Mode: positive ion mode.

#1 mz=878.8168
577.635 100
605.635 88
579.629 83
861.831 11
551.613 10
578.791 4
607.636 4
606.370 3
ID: Best ion formula, uncertain: C55H108NO6+. Eluted at 29.0 min.

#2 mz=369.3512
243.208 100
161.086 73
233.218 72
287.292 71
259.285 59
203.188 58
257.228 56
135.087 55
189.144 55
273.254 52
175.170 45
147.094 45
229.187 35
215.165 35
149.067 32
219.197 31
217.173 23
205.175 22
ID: Ion formula C27H45+; adduct and structure open. This scan alone may not settle the call. Some main peaks are unassigned, so the spectrum may be mixed. Eluted at 29.0 min.

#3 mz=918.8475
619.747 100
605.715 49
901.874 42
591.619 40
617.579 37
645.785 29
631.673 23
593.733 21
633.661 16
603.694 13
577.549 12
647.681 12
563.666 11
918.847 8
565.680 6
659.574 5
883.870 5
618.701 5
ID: Best ion formula, uncertain: C58H112NO6+. Eluted at 29.4 min.

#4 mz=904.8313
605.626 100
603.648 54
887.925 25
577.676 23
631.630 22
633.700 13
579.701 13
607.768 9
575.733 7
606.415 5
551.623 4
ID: Best ion formula, uncertain: C57H110NO6+. Eluted at 29.2 min.

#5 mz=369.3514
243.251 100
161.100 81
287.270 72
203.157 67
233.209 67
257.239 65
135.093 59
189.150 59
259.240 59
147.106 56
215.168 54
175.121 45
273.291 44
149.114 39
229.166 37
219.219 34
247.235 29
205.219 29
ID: Ion formula C27H45+; adduct and structure open. This scan alone may not settle the call. Some main peaks are unassigned, so the spectrum may be mixed. Eluted at 29.3 min.

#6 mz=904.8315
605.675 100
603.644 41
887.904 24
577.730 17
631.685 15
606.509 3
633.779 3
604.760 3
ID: Best ion formula, uncertain: C57H110NO6+. Eluted at 29.0 min.

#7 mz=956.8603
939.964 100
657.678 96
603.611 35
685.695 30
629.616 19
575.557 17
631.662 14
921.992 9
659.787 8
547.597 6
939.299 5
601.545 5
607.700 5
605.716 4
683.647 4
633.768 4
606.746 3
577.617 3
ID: Best ion formula, uncertain: C61H114NO6+. Eluted at 29.0 min.

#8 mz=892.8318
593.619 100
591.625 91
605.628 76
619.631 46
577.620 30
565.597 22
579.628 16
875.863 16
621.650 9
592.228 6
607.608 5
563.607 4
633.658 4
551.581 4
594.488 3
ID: Best ion formula, uncertain: C56H110NO6+. Eluted at 29.4 min.

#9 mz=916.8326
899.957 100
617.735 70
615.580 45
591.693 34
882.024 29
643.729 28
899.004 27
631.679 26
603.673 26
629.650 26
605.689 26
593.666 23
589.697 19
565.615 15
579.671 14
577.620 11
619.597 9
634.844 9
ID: Best ion formula, uncertain: C58H110NO6+. Eluted at 28.9 min.

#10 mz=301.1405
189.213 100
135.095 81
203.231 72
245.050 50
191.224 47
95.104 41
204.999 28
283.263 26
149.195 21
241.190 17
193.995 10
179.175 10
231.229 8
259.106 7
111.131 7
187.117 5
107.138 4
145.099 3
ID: Best ion formula, uncertain: C16H22NaO4+. This scan alone may not settle the call. Some main peaks are unassigned, so the spectrum may be mixed. Eluted at 29.4 min.

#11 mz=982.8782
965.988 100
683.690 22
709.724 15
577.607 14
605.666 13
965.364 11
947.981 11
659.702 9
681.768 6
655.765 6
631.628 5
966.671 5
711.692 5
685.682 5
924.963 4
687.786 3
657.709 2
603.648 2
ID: Best ion formula, uncertain: C63H116NO6+. Some main peaks are unassigned, so the spectrum may be mixed. Eluted at 29.4 min.

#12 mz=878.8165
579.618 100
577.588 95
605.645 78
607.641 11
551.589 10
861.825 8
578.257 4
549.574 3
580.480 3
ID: Best ion formula, uncertain: C55H108NO6+. Eluted at 29.2 min.

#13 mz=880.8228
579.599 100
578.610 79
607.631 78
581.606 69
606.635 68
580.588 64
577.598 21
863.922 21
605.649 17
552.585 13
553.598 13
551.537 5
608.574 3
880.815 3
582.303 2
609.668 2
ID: Best ion formula, uncertain: C55H108NO6+. What was isolated is the M+2 isotope of that ion. Eluted at 29.0 min.

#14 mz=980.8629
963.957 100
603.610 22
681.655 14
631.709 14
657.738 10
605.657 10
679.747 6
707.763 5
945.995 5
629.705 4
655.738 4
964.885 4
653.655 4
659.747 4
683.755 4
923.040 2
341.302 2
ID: Best ion formula, uncertain: C63H114NO6+. Some main peaks are unassigned, so the spectrum may be mixed. Eluted at 28.9 min.

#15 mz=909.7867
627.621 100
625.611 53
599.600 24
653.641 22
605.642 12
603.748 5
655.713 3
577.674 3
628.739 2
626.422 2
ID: Ion formula C57H106NaO6+; adduct and structure open. This scan alone may not settle the call. Eluted at 29.0 min.

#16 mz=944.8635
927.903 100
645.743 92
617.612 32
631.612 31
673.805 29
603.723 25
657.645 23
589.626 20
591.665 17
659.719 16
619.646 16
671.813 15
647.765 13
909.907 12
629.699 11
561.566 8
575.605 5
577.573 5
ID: Best ion formula, uncertain: C60H114NO6+. Eluted at 29.3 min.

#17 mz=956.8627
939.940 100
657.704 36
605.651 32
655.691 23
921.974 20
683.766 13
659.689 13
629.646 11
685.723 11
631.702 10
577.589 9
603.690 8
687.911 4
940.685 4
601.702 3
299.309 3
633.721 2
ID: Best ion formula, uncertain: C61H114NO6+. Eluted at 29.2 min.

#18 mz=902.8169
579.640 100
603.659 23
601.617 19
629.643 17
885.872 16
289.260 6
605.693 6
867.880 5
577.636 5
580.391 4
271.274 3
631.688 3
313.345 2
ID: Ion formula C57H108NO6+; adduct and structure open. Eluted at 28.9 min.

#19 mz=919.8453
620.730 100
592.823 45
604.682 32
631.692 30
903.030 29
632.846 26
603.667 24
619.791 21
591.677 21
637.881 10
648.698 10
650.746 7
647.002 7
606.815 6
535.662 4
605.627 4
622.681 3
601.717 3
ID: Best ion formula, uncertain: C57H111N2O6+. This ion alone may not settle the call. Eluted at 29.2 min.

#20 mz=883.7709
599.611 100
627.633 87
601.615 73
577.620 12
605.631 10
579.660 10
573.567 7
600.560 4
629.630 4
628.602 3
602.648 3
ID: Ion formula C55H104NaO6+; adduct and structure open. This scan alone may not settle the call. Eluted at 29.1 min.

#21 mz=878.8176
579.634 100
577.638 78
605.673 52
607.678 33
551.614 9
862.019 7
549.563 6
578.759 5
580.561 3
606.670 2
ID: Best ion formula, uncertain: C55H108NO6+. This scan alone may not settle the call. Eluted at 29.3 min.
Fragment ions: m/z 549.563 C37H73O2+; m/z 551.614 C38H79O+; m/z 607.678 C42H87O+

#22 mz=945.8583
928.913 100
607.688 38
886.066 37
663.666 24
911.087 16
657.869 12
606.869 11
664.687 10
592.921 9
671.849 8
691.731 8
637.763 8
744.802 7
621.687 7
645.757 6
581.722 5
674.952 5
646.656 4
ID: Best ion formula, uncertain: C59H113N2O6+. This ion alone may not settle the call. Some main peaks are unassigned, so the spectrum may be mixed. Eluted at 29.0 min.

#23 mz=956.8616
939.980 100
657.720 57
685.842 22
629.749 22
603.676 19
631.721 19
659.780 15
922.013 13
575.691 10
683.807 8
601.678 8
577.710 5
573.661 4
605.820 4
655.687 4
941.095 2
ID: Best ion formula, uncertain: C61H114NO6+. Eluted at 29.1 min.

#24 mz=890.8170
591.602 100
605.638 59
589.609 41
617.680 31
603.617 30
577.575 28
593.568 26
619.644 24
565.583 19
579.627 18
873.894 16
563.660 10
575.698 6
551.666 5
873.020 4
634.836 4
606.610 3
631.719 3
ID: Best ion formula, uncertain: C56H108NO6+. Eluted at 29.0 min.

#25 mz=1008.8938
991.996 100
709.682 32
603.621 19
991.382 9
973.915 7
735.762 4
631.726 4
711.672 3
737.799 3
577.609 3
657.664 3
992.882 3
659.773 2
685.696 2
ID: Best ion formula, uncertain: C65H118NO6+. Some main peaks are unassigned, so the spectrum may be mixed. Eluted at 29.3 min.

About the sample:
Organism or sample type: Homo sapiens
Acquired on: LTQ Orbitrap Velos
Run details: method: positive ion mode lipidomics, LC-MS/MS; treatment: vehicle (DMSO); time: 72 h; material: cultured cells (lipid extract); strain: Huh7 cell line
Study: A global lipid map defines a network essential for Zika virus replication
